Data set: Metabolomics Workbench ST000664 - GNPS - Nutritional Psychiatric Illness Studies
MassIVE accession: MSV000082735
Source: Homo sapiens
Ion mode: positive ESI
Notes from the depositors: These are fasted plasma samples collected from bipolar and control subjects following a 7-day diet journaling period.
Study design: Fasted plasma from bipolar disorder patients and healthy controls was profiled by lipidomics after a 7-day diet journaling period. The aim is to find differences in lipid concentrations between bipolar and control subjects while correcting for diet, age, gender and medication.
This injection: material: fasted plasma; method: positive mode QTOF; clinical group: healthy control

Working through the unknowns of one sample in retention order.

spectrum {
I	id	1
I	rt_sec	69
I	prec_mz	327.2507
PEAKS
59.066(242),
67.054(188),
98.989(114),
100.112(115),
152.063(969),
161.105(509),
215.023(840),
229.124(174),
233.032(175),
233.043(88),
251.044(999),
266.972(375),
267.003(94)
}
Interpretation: Tentative composition C19H35O4+. The call may need more than this one scan.

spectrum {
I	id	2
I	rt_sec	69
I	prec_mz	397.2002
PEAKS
69.035(27),
83.050(30) [C5H7O+],
107.087(78),
111.043(29) [C6H7O2+],
119.086(519) [C9H11+],
129.055(31) [C6H9O3+],
133.065(84) [C9H9O+],
135.081(216) [C9H11O+],
149.095(26),
171.116(26) [C13H15+],
199.114(47),
207.102(155) [C12H15O3+ (C12H14O2 lost)],
263.128(618) [C15H19O4+ (C9H10O lost)],
397.203(999) [C24H29O5+ precursor]
}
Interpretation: Tentative composition C24H29O5+. (p = 0.58).
Chance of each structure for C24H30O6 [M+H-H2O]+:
- 10% Dimethyldibenzylidene sorbitol, Cc1ccc(C2OC3COC(c4ccc(C)c(C)c4)OC3C(C(O)CO)O2)cc1C
- 3% Cc1cc(C)cc(C2OC3COC(c4cc(C)cc(C)c4)OC3C(C(O)CO)O2)c1
- 87% not listed

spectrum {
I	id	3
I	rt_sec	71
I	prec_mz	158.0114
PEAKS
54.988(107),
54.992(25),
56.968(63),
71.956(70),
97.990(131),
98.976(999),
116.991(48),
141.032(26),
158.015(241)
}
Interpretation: Likely inorganic or metal-containing ion. (p = 0.80)

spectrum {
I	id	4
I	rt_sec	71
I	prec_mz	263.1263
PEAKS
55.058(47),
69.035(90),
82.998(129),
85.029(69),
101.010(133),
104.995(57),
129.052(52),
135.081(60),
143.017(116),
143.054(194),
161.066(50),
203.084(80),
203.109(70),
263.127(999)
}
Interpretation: Tentative composition C15H19O4+. This scan alone may not settle the call.

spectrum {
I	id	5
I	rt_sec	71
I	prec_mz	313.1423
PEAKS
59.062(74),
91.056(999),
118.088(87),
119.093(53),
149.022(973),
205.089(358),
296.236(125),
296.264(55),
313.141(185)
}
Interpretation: The ion is C19H21O4+. This scan alone may not settle the call.

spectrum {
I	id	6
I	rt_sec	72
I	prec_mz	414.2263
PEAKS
69.035(22),
83.050(22),
107.087(28),
111.044(21),
119.085(207) [C9H11+],
129.055(44) [C6H9O3+],
133.064(46) [C9H9O+],
135.081(119) [C9H11O+],
171.117(21),
199.113(31),
207.101(80) [C12H15O3+],
263.128(908) [C15H19O4+ (C9H13NO lost)],
397.200(999) [C24H29O5+ (NH3 lost)]
}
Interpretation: C24H32NO5+; most likely C24H28O5 as [M+NH4]+. No structure assigned. (p = 0.86)

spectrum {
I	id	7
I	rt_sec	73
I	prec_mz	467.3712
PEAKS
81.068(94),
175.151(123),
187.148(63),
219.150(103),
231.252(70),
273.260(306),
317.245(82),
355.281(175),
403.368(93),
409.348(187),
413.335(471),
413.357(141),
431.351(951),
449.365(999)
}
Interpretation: Mass differences fit H2O to 449.365, 2 H2O to 431.351.

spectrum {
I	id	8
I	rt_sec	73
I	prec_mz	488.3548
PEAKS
89.059(37),
121.064(72) [C8H9O+],
133.086(47),
165.093(37),
177.115(31),
191.113(27),
233.191(51) [C16H25O+ from *CCOc1ccc(C(C)(C)CC(C)(C)C)cc1],
271.158(18),
277.216(115),
321.250(22),
359.205(278) [C18H31O7+ from *c1ccc(OCCOCCOCCOCCOCCOCCO)cc1],
471.272(20),
471.333(587) [C26H47O7+ (NH3 lost)],
488.358(999) [C26H50NO7+ precursor]
}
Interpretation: Likely CC(C)(C)CC(C)(C)c1ccc(OCCOCCOCCOCCOCCOCCO)cc1 (C26H46O7, [M+NH4]+). Likely class: Benzene and substituted derivatives. (p = 0.77).
Chance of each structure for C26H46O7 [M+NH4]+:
- 77% CC(C)(C)CC(C)(C)c1ccc(OCCOCCOCCOCCOCCOCCO)cc1
- 23% not listed

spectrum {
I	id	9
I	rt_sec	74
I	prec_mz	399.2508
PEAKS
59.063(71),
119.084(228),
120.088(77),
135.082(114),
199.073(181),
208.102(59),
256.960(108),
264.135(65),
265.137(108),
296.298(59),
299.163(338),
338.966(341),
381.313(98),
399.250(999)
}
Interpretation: The ion is C18H40O7P+. This scan alone may not settle the call.

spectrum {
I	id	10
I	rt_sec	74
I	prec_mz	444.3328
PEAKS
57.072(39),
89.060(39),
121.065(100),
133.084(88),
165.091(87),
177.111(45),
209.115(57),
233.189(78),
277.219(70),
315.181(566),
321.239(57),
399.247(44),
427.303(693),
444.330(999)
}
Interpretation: The ion is C24H46NO6+. This scan alone may not settle the call.

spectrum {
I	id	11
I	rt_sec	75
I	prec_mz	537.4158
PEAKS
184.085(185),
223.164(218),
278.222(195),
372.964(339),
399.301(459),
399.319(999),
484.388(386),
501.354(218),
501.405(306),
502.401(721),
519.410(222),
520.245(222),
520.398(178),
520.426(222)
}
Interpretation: Mass differences fit H2O to 519.410.

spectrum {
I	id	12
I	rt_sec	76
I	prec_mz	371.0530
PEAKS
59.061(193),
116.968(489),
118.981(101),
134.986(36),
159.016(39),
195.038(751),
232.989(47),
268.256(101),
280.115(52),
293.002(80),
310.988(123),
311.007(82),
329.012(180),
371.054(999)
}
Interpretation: Likely metal adduct ion. This scan alone may not settle the call. (p = 0.72)

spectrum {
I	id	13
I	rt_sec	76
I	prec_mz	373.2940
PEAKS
57.074(30),
69.072(30),
95.088(45),
197.226(31),
245.229(44),
259.262(95),
276.289(140),
281.248(205) [C18H33O2+ (C3H8O3 lost)],
299.254(48),
355.285(999) [C21H39O4+ (H2O lost)],
356.114(49),
356.132(28),
356.251(183),
356.267(76)
}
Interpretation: Tentatively the lipid MG 18:1;O (C21H40O5, [M+H]+). This scan alone may not settle the call. (p = 0.55)

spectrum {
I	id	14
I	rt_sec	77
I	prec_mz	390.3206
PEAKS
116.968(20),
195.035(43),
196.041(44),
245.227(28),
253.254(25),
263.237(35),
281.247(193) [C18H33O2+ (C3H11NO3 lost)],
299.262(33),
355.285(999) [C21H39O4+ (H2O + NH3 lost)],
373.294(148) [C21H41O5+ (NH3 lost)],
390.319(61) [C21H44NO5+ precursor]
}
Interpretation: C21H44NO5+; most likely C21H40O5 as [M+NH4]+. No structure assigned. Likely class: Glycerolipids. (p = 0.99)

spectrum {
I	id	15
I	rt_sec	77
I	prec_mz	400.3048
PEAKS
89.060(118),
107.069(156),
121.064(152),
133.083(84),
147.082(85),
165.086(148),
199.075(84),
209.118(159) [C12H17O3+ (C10H25NO2 lost)],
271.153(989) [C14H23O5+ (C8H19N lost)],
303.289(379) [C18H39O3+ (C4H3NO2 lost)],
320.309(84),
338.970(132),
383.279(999) [C22H39O5+ (NH3 lost)],
400.307(874) [C22H42NO5+ precursor]
}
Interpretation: Tentatively Triton X-45(n=4), CC(C)(C)CC(C)(C)c1ccc(OCCOCCOCCOCCO)cc1 (C22H38O5, [M+NH4]+). Likely class: Benzene and substituted derivatives. (p = 0.65).
Chance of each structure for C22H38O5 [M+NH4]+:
- 65% Triton X-45(n=4), CC(C)(C)CC(C)(C)c1ccc(OCCOCCOCCOCCO)cc1
- 3% CCCCCC(C)(C)c1ccc(OCCOCCOCCOCCO)cc1
- 32% not listed

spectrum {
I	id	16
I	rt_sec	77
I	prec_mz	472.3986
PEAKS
100.113(597),
337.209(51),
338.209(59),
367.356(54) [C24H47O2+ (C3H7NO3 lost)],
377.342(151) [C25H45O2+ (C2H9NO3 lost)],
391.360(280) [C26H47O2+ (CH7NO3 lost)],
395.354(227) [C25H47O3+ (C2H7NO2 lost)],
401.346(194),
419.349(159),
437.350(63),
437.369(136),
455.371(336),
470.729(43),
472.400(999) [C27H54NO5+ precursor]
}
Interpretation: The ion is C27H54NO5+. This scan alone may not settle the call. (p = 0.95)

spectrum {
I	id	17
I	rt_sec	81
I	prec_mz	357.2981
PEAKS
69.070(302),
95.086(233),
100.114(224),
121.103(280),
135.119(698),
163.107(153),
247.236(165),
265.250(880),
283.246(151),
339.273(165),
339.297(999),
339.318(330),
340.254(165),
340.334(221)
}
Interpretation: Low-mass fragments fit 95.086 C7H11+, 69.070 C5H9+.

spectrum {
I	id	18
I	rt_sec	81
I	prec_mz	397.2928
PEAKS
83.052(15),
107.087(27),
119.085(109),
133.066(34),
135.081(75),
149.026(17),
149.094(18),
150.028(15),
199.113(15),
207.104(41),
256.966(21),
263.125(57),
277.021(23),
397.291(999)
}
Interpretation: Low-mass fragments fit 119.085 C9H11+.

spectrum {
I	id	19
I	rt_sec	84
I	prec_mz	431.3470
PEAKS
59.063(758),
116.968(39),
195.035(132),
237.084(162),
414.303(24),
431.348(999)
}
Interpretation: Tentative composition C23H47N2O5+. Another ion of the same compound would help confirm this. Much of the strong signal is not assigned to this ion.

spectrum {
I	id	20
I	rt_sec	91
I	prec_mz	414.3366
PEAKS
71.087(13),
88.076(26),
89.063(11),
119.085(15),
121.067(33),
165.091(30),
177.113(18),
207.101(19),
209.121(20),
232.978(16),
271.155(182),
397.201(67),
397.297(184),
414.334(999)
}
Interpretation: Low-mass fragments fit 119.085 C9H11+, 88.076 C4H10NO+.

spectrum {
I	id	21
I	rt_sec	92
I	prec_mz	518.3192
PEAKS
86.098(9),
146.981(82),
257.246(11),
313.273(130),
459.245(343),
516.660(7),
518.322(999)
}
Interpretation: Tentative composition C24H50NNaO7P+. This scan alone may not settle the call.

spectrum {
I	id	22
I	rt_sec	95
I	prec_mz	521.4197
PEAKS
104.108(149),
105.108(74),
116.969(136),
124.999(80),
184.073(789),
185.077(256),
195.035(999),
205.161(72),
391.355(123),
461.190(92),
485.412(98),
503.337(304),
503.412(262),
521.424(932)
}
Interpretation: Mass differences fit H2O to 503.412. Low-mass fragments fit 104.108 C5H14NO+.

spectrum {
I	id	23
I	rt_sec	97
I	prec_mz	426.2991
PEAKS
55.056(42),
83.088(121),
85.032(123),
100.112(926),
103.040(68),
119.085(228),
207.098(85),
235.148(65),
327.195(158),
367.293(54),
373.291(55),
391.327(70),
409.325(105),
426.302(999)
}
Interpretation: Low-mass fragments fit 119.085 C9H11+, 103.040 C4H7O3+, 100.112 C6H14N+. Formula candidates: C27H40NO3+, score 0.48.

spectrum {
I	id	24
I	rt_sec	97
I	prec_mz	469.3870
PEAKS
133.101(55) [C10H13+],
291.238(174),
321.259(37),
349.344(75),
367.360(119) [C24H47O2+ (C4H6O3 lost)],
397.342(49),
397.355(51),
405.378(58),
415.357(694) [C28H47O2+ (3 H2O lost)],
431.988(38),
433.370(718) [C28H49O3+ (2 H2O lost)],
451.377(145) [C28H51O4+ (H2O lost)],
452.368(55),
469.389(999) [C28H53O5+ precursor]
}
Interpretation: C28H53O5+; most likely C28H52O5 as [M+H]+. No structure assigned. (p = 0.85)

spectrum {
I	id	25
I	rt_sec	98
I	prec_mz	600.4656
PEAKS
89.061(35) [C4H9O2+],
133.085(84) [C6H13O3+],
177.112(49) [C8H17O4+],
221.138(18) [C10H21O5+],
265.165(11),
371.228(17) [C16H35O9+],
415.254(312) [C18H39O10+ (C12H27N lost)],
437.210(24),
459.249(45),
518.321(105),
540.306(12),
583.445(78) [C30H63O10+ (NH3 lost)],
598.555(14),
600.466(999) [C30H66NO10+ precursor]
}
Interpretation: Tentatively Polidocanol, CCCCCCCCCCCCOCCOCCOCCOCCOCCOCCOCCOCCOCCO or a related isomer (C30H62O10, [M+NH4]+). Likely class: Organooxygen compounds. (p = 0.66).
Chance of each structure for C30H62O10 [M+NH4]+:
- 66% Polidocanol, CCCCCCCCCCCCOCCOCCOCCOCCOCCOCCOCCOCCOCCO
- 3% CCCCCCCCCCC(C)OCCOCCOCCOCCOCCOCCOCCOCCOCCO (in silico)
- 31% not listed

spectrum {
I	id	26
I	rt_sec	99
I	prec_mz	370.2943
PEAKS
71.089(58),
77.037(23),
85.102(48) [C6H13+],
89.062(64),
93.072(25),
121.066(196),
133.087(72),
147.080(42) [C10H11O+],
165.091(206) [C10H13O2+],
183.109(31),
227.129(999) [C12H19O4+ (C9H21N lost)],
353.277(182),
353.356(22),
370.295(518) [C21H40NO4+ precursor]
}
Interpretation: Tentatively CCCCCCC(C)(C)c1ccc(OCCOCCOCCO)cc1 or a related isomer (C21H36O4, [M+NH4]+). This scan alone may not settle the call. (p = 0.50).
Chance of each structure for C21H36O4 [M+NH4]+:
- 38% CCCCCCC(C)(C)c1ccc(OCCOCCOCCO)cc1
- 3% 2-[2-[2-(4-nonylphenoxy)ethoxy]ethoxy]ethanol, CCCCCCCCCc1ccc(OCCOCCOCCO)cc1
- 59% not listed

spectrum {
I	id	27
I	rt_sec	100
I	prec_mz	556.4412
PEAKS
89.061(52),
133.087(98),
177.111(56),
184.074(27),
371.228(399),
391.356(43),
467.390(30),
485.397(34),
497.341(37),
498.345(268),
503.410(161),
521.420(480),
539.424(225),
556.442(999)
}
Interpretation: The ion is C28H62NO9+. This scan alone may not settle the call.

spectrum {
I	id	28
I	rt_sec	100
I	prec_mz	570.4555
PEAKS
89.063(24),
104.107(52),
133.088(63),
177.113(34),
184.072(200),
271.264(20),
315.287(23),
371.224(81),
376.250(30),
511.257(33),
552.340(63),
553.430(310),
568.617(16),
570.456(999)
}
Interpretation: Mass differences fit NH3 to 553.430. Low-mass fragments fit 104.107 C5H14NO+. Possible markers: 104.107 (choline).

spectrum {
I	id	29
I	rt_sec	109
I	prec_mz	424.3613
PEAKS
89.061(188),
133.086(278),
151.097(33),
177.113(81),
195.123(34),
239.150(999) [C10H23O6+ (C12H27N lost)],
407.258(41),
407.338(594) [C22H47O6+ (NH3 lost)],
424.364(711) [C22H50NO6+ precursor]
}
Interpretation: Likely Laureth-5, CCCCCCCCCCCCOCCOCCOCCOCCOCCO or a close isomer (C22H46O6, [M+NH4]+). Likely class: Organooxygen compounds. (p = 0.78).
Chance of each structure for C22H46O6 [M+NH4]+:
- 78% Laureth-5, CCCCCCCCCCCCOCCOCCOCCOCCOCCO
- 4% CCCCCCCCCCC(C)OCCOCCOCCOCCOCCO
- 18% not listed
